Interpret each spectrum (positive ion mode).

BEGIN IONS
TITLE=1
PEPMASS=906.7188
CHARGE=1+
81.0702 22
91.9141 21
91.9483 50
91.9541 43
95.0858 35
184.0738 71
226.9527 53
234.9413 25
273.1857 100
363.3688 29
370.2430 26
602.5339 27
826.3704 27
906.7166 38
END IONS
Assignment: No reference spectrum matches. No confident formula. Fragments with one fitting formula: 95.0858 C7H11+, 81.0702 C6H9+. Elutes at 18.4 min. Collision energy 27.5.

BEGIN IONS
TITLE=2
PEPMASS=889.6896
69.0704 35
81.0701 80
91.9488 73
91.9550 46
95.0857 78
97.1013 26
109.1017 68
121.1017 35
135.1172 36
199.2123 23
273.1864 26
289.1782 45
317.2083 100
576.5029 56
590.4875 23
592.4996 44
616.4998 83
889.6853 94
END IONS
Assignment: Ion formula probably C55H94NaO7+. The spectrum may be mixed. Elutes at 18.5 min. Collision energy 27.5.
Peak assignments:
m/z 889.6853 C55H94NaO7+ precursor
m/z 317.2083 C18H30NaO3+
m/z 289.1782 C16H26NaO3+
m/z 273.1864 C18H25O2+
m/z 135.1172 C10H15+
m/z 121.1017 C9H13+
m/z 109.1017 C8H13+
m/z 97.1013 C7H13+
m/z 95.0857 C7H11+
m/z 81.0701 C6H9+
m/z 69.0704 C5H9+

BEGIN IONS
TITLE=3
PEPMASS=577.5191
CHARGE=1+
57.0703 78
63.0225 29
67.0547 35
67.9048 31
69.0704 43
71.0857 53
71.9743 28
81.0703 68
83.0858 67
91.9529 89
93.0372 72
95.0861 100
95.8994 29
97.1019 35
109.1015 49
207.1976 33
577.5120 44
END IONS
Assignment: Ion formula probably C37H69O4+. Elutes at 18.5 min. Collision energy 27.5.
Peak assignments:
m/z 109.1015 C8H13+
m/z 97.1019 C7H13+
m/z 95.0861 C7H11+
m/z 83.0858 C6H11+
m/z 81.0703 C6H9+
m/z 71.0857 C5H11+
m/z 69.0704 C5H9+
m/z 67.0547 C5H7+
m/z 63.0225 C5H3+
m/z 57.0703 C4H9+

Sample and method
Organism or sample type: Mus musculus
Instrument: Thermo Q Exactive Orbitrap
Material: blood plasma
Treatment: vehicle
Medium: control diet
Sample metadata: sample source: Plasma; diet: ctrl; chromatography: Reversed phase; Thermo Acclaim C30 (150 x 2.1mm,3um)
Data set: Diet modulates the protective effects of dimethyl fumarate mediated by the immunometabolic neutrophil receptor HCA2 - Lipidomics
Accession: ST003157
